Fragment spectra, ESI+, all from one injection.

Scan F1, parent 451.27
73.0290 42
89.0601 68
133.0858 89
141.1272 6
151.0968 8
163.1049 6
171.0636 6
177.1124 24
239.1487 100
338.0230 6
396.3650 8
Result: By mass alone: 151.0968 C6H15O4+, 89.0601 C4H9O2+, 73.0290 C3H5O2+. No formula scored well. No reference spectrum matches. tR 22.5 min.

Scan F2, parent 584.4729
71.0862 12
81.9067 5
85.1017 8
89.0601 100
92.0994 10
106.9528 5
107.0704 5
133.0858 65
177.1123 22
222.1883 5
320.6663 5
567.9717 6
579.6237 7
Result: By mass alone: 107.0704 C4H11O3+, 89.0601 C4H9O2+, 85.1017 C6H13+, 71.0862 C5H11+. No formula scored well. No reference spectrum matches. tR 22.6 min.

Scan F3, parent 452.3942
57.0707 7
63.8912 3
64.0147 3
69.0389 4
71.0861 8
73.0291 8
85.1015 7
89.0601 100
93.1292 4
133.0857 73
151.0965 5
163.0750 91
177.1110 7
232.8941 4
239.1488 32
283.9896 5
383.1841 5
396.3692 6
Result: By mass alone: 89.0601 C4H9O2+, 85.1015 C6H13+, 73.0291 C3H5O2+, 71.0861 C5H11+. No formula scored well. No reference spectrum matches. tR 22.6 min.

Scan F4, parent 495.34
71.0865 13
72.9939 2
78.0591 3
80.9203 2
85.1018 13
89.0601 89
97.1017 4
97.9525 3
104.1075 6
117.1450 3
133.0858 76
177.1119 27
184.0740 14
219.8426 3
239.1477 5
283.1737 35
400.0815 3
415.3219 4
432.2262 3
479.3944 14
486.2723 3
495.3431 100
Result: By mass alone: 104.1075 C5H14NO+, 89.0601 C4H9O2+, 85.1018 C6H13+. No formula scored well. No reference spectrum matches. tR 22.7 min.

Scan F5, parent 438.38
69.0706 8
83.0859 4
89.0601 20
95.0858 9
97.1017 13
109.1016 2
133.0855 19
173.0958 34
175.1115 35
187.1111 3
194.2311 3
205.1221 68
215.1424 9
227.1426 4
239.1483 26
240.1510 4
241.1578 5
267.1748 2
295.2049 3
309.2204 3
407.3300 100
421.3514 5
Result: By mass alone: 97.1017 C7H13+, 95.0858 C7H11+, 89.0601 C4H9O2+, 69.0706 C5H9+. No formula scored well. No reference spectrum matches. tR 22.7 min.

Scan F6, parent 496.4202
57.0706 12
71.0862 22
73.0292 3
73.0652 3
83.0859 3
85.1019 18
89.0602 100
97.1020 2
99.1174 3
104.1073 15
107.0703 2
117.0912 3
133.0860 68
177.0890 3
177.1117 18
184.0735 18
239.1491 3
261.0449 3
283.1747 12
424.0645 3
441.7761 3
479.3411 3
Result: By mass alone: 133.0860 C6H13O3+, 104.1073 C5H14NO+, 89.0602 C4H9O2+, 85.1019 C6H13+, 71.0862 C5H11+, 57.0706 C4H9+. No formula scored well. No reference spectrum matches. tR 22.7 min.

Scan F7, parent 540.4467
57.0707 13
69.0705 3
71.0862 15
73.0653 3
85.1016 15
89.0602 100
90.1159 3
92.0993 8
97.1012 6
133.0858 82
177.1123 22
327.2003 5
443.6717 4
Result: By mass alone: 97.1012 C7H13+, 89.0602 C4H9O2+, 85.1016 C6H13+, 71.0862 C5H11+. No formula scored well. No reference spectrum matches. tR 22.7 min.

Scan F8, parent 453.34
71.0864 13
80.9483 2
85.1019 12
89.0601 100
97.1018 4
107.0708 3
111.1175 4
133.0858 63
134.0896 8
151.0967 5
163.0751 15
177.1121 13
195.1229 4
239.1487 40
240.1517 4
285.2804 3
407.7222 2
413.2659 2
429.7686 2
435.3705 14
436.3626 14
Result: By mass alone: 89.0601 C4H9O2+, 85.1019 C6H13+. No formula scored well. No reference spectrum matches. tR 22.7 min.

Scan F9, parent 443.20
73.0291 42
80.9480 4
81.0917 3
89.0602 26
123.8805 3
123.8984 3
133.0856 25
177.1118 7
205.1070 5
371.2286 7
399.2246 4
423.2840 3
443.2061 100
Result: By mass alone: 89.0602 C4H9O2+, 73.0291 C3H5O2+. No formula scored well. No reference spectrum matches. tR 22.8 min.

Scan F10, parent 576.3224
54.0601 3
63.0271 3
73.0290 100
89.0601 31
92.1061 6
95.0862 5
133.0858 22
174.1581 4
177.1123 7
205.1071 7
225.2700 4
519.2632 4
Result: By mass alone: 95.0862 C7H11+, 89.0601 C4H9O2+, 73.0290 C3H5O2+. No formula scored well. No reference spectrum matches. tR 22.8 min.

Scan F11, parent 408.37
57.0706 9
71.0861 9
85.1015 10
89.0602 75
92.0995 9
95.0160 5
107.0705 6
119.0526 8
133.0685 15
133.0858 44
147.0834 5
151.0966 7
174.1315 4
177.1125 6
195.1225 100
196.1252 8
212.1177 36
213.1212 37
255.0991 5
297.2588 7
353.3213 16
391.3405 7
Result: By mass alone: 107.0705 C4H11O3+, 89.0602 C4H9O2+, 85.1015 C6H13+, 71.0861 C5H11+, 57.0706 C4H9+. No formula scored well. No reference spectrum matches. tR 22.8 min.

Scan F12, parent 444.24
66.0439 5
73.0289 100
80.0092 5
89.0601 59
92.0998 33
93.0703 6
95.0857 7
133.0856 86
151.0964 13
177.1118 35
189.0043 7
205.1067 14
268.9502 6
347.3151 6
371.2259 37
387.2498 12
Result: By mass alone: 95.0857 C7H11+, 93.0703 C7H9+, 89.0601 C4H9O2+, 73.0289 C3H5O2+. No formula scored well. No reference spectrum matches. tR 22.8 min.

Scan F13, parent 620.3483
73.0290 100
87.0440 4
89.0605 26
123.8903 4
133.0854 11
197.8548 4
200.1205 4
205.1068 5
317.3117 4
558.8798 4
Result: By mass alone: 89.0605 C4H9O2+, 73.0290 C3H5O2+. No formula scored well. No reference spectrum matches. tR 22.9 min.

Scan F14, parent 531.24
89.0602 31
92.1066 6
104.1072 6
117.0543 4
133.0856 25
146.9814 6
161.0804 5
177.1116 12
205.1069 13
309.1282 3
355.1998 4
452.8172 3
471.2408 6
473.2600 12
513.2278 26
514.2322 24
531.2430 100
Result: By mass alone: 104.1072 C5H14NO+, 89.0602 C4H9O2+. No formula scored well. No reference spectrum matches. tR 22.9 min.

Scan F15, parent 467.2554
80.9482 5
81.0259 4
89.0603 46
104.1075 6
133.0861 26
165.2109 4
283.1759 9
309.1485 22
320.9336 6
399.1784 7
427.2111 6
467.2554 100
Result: By mass alone: 133.0861 C6H13O3+, 104.1075 C5H14NO+, 89.0603 C4H9O2+. No formula scored well. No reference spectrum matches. tR 22.9 min.

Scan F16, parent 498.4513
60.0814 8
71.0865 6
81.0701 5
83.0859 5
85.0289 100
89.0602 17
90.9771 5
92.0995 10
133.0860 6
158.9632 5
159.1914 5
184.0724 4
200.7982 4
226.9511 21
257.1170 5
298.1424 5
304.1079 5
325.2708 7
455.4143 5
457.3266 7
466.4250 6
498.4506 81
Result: By mass alone: 133.0860 C6H13O3+, 89.0602 C4H9O2+, 85.0289 C4H5O2+, 83.0859 C6H11+, 81.0701 C6H9+, 60.0814 C3H10N+. No formula scored well. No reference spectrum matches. tR 22.9 min.

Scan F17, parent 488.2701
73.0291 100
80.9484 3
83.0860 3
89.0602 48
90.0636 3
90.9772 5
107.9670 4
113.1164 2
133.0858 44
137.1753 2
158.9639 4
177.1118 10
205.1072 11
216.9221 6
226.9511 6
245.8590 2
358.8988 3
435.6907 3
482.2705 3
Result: By mass alone: 89.0602 C4H9O2+, 73.0291 C3H5O2+. No formula scored well. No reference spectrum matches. tR 22.9 min.

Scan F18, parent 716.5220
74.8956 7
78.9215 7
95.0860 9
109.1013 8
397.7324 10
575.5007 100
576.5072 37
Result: By mass alone: 109.1013 C8H13+, 95.0860 C7H11+. No formula scored well. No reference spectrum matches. tR 23.0 min.

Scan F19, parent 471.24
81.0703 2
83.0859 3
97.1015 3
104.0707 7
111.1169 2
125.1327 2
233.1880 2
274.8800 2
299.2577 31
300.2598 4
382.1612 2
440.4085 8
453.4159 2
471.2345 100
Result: By mass alone: 125.1327 C9H17+, 111.1169 C8H15+, 104.0707 C4H10NO2+, 97.1015 C7H13+, 83.0859 C6H11+, 81.0703 C6H9+. No formula scored well. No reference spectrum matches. tR 23.1 min.

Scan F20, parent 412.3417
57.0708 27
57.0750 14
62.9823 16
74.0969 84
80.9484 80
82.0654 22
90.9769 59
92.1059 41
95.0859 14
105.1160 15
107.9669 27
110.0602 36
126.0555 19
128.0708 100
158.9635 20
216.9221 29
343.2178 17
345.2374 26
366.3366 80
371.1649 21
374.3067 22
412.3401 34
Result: By mass alone: 128.0708 C6H10NO2+, 126.0555 C6H8NO2+, 110.0602 C6H8NO+, 95.0859 C7H11+, 82.0654 C5H8N+, 74.0969 C4H12N+. No formula scored well. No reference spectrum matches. tR 23.1 min.

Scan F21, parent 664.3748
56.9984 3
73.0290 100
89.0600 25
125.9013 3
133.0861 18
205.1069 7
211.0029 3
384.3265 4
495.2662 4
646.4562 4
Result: By mass alone: 133.0861 C6H13O3+, 89.0600 C4H9O2+, 73.0290 C3H5O2+. No formula scored well. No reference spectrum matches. tR 23.1 min.

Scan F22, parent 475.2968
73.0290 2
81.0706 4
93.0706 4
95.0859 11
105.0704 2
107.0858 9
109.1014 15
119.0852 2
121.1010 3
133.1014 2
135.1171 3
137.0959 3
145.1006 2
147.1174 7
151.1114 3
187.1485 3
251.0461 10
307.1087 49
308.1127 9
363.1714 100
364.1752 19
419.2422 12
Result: By mass alone: 147.1174 C11H15+, 109.1014 C8H13+, 107.0858 C8H11+, 95.0859 C7H11+. No formula scored well. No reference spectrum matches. tR 23.1 min.

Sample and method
Organism: Theonella swinhoei
MS platform: Q Exactive
Preparation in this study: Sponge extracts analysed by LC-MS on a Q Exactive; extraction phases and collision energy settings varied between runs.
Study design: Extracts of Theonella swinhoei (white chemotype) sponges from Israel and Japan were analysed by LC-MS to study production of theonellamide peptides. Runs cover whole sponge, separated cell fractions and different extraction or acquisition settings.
Material: sponge tissue
Project: Theonella swinhoei (white chemotype)
